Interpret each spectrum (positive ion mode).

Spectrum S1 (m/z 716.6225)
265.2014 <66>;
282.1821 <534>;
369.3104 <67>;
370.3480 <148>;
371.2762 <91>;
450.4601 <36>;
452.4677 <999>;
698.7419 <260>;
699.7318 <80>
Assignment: Ion formula probably C49H80NO2+. What was isolated is the M+2 isotope of that ion. Retention 72.1 min.

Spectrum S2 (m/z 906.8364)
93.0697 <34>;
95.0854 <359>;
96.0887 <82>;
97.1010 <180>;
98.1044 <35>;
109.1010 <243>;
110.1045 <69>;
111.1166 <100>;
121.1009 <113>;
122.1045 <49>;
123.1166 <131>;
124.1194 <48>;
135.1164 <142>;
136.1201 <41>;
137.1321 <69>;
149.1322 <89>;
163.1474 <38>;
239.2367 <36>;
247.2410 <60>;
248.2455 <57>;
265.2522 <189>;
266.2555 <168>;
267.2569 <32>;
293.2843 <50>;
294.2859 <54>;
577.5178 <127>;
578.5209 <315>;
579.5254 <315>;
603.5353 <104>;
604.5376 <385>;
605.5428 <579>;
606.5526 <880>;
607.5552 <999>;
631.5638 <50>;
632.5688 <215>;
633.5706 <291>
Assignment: Ion formula probably C57H110NO6+. What was isolated is the M+2 isotope of that ion. Estimated probability 0.60. Retention 72.2 min.

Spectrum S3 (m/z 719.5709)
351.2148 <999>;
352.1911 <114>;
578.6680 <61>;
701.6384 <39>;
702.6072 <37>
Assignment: Ion formula probably C49H76NaO2+. This ion alone may not settle the call. Much of the strong signal is not assigned to this ion. Retention 72.2 min.

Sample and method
Organism: Mus musculus
Mass spectrometer: LTQ Orbitrap Velos
Preparation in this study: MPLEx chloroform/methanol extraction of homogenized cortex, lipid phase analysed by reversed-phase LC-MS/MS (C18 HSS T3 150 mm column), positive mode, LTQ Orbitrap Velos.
Material: brain cortex
Strain: C57BL/6J
Method: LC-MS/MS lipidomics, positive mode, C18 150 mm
Treatment: West Nile virus E218A mutant
Time: 4 days
Extract: MPLEx chloroform/methanol, lipid phase
Study: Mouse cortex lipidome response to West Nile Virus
